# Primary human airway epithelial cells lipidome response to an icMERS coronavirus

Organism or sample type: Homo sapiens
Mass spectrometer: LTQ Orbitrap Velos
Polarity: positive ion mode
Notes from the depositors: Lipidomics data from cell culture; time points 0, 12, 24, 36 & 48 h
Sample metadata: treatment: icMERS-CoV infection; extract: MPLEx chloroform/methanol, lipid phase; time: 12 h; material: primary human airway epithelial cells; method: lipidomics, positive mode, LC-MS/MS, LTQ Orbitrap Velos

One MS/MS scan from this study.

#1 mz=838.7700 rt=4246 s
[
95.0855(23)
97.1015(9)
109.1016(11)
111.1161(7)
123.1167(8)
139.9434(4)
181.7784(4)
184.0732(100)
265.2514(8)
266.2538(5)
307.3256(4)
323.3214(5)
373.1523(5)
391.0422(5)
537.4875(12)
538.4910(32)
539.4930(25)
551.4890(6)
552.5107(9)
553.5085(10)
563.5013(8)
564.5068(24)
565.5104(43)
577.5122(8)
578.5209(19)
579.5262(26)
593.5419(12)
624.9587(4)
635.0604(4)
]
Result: Low-mass fragments fit 123.1167 C9H15+, 111.1161 C8H15+, 109.1016 C8H13+, 97.1015 C7H13+, 95.0855 C7H11+.
